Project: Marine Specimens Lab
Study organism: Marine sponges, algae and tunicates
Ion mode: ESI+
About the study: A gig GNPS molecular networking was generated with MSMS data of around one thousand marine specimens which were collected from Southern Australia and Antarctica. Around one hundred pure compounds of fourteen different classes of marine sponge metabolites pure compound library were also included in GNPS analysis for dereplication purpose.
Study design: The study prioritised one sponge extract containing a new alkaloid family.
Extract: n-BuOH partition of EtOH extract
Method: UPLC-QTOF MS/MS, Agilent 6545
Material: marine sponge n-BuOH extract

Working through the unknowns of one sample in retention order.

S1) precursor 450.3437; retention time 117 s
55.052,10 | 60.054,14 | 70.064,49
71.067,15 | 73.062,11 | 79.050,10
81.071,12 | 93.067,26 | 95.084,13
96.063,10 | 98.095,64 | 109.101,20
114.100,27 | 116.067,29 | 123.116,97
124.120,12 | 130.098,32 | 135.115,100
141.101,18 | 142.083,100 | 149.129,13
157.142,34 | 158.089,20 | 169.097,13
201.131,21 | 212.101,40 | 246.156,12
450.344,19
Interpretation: Low-mass fragments fit 109.101 C8H13+, 81.071 C6H9+, 70.064 C4H8N+.

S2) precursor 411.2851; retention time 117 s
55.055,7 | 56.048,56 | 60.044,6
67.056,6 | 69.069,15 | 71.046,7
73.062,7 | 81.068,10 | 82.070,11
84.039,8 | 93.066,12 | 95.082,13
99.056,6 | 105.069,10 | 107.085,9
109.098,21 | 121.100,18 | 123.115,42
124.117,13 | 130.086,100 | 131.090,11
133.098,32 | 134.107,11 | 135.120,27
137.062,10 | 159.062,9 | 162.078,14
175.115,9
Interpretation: Low-mass fragments fit 99.056 C4H7N2O+, 69.069 C5H9+, 60.044 C2H6NO+, 56.048 C3H6N+, 55.055 C4H7+.

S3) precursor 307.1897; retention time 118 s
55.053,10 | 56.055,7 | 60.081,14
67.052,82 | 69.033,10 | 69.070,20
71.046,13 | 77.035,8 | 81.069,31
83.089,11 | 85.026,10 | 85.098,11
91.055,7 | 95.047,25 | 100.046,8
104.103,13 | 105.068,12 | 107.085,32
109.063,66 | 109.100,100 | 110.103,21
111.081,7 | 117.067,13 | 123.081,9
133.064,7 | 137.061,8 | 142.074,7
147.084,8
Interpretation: Tentative composition C18H27O4+. Some main peaks are unassigned, so the spectrum may be mixed.

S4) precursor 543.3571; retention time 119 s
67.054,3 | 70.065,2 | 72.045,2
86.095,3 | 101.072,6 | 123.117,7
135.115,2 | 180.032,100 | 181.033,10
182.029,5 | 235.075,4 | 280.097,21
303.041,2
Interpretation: Low-mass fragments fit 123.117 C9H15+, 101.072 C4H9N2O+.

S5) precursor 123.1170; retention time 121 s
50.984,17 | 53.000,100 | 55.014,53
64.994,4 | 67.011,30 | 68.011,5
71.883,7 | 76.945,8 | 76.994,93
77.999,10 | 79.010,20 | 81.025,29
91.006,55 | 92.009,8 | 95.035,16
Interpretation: Tentative composition C9H15+. This scan alone may not settle the call. Some main peaks are unassigned, so the spectrum may be mixed.

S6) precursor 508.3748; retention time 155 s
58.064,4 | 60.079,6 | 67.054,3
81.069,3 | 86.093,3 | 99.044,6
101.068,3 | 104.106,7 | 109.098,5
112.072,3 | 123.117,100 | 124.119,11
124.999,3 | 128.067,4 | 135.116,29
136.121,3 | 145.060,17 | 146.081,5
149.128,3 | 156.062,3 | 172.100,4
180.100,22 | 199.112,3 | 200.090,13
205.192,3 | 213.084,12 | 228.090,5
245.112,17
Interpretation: Low-mass fragments fit 123.117 C9H15+, 104.106 C5H14NO+, 60.079 C3H10N+.

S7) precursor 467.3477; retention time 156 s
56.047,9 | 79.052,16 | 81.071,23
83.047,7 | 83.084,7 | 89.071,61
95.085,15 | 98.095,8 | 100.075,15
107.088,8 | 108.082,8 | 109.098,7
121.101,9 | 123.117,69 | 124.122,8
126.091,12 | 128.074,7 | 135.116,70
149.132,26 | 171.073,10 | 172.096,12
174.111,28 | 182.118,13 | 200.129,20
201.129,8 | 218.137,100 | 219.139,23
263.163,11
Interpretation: Tentative composition C31H47O3+. This spectrum alone may not be enough to confirm it. Some main peaks are unassigned, so the spectrum may be mixed.

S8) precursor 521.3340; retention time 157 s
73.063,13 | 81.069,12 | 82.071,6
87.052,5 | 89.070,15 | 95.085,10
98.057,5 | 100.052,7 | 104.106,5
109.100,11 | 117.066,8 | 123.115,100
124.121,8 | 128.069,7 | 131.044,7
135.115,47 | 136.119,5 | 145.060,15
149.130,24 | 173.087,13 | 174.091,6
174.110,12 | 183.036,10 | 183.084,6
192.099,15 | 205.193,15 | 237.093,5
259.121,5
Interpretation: Low-mass fragments fit 145.060 C5H9N2O3+, 104.106 C5H14NO+, 89.070 C3H9N2O+.

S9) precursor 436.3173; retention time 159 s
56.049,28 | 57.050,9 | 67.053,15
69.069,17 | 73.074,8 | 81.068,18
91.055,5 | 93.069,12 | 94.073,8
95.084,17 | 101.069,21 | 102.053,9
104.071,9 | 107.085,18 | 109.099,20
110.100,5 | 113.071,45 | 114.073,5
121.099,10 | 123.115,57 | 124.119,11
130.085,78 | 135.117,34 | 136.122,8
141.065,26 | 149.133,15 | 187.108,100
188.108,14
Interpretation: Low-mass fragments fit 149.133 C11H17+, 135.117 C10H15+, 113.071 C5H9N2O+, 107.085 C8H11+, 104.071 C4H10NO2+, 69.069 C5H9+, 56.049 C3H6N+.

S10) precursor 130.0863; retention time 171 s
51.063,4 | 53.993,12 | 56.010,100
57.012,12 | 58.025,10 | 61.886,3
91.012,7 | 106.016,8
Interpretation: Tentative composition C6H12NO2+. Some main peaks are unassigned, so the spectrum may be mixed.

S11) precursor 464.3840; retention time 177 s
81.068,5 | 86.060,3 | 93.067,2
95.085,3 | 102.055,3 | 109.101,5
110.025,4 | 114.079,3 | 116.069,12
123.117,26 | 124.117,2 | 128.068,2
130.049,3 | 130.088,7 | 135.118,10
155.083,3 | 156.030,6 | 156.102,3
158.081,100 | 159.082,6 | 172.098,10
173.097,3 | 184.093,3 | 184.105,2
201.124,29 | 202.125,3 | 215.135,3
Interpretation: Ranked ion formulas (unconfirmed): C27H50N3O3+, score 0.32; C25H55NO4P+, score 0.09. Low-mass fragments fit 135.118 C10H15+, 123.117 C9H15+, 116.069 C5H10NO2+.

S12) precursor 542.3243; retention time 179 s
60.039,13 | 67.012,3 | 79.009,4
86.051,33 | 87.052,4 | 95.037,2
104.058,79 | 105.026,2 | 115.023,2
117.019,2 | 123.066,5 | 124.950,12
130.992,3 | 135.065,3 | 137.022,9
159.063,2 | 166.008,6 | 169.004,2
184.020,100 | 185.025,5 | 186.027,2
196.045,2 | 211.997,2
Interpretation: The ion is C28H49NO7P+. This scan alone may not settle the call. Some main peaks are unassigned, so the spectrum may be mixed.

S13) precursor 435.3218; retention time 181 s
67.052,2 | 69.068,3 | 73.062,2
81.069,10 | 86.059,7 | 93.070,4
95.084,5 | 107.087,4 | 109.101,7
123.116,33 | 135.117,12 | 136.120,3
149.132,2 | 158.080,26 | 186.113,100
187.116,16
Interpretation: Ranked ion formulas (unconfirmed): C25H43N2O4+, score 0.18. Low-mass fragments fit 135.117 C10H15+, 109.101 C8H13+, 86.059 C4H8NO+.

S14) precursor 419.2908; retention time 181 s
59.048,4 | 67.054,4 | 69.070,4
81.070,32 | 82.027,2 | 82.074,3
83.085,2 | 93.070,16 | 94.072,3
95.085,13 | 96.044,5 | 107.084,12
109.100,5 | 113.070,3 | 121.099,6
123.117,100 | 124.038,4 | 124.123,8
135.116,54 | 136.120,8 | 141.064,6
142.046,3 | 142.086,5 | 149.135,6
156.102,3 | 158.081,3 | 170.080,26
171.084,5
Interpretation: Low-mass fragments fit 123.117 C9H15+, 93.070 C7H9+.

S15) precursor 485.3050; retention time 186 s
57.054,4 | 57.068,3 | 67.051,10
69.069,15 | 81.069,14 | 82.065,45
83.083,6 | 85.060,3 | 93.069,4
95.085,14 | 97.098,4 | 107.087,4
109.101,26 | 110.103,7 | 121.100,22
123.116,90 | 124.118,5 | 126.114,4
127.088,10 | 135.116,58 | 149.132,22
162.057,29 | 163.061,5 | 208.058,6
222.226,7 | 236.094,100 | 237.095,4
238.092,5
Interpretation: Low-mass fragments fit 127.088 C6H11N2O+, 109.101 C8H13+, 69.069 C5H9+.

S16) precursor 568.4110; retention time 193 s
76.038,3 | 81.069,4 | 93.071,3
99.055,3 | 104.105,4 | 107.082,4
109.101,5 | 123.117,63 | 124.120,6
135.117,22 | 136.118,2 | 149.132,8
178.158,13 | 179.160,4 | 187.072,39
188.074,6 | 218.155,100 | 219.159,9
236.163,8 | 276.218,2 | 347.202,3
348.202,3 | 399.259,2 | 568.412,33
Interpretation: Low-mass fragments fit 135.117 C10H15+, 123.117 C9H15+.

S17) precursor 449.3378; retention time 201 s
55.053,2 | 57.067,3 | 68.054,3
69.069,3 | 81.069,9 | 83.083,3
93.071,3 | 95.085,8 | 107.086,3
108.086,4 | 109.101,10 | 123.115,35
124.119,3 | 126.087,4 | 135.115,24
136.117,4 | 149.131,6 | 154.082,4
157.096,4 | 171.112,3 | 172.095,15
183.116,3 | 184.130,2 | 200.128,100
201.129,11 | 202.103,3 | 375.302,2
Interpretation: Ranked ion formulas (unconfirmed): C26H45N2O4+, score 0.17.

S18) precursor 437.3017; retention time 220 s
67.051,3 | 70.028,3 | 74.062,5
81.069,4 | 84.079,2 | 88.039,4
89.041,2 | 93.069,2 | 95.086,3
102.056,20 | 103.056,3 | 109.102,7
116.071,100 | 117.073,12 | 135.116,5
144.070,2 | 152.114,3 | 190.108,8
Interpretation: The ion is C27H42NaO3+. This ion alone may not settle the call. Some main peaks are unassigned, so the spectrum may be mixed.

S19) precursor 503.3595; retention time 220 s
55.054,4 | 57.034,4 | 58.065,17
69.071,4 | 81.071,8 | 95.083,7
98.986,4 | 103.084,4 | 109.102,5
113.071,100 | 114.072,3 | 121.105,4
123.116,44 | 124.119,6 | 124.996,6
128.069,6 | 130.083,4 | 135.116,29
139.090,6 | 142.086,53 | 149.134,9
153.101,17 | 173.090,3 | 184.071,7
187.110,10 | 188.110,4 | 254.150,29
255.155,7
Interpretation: Low-mass fragments fit 149.134 C11H17+, 113.071 C5H9N2O+, 58.065 C3H8N+.
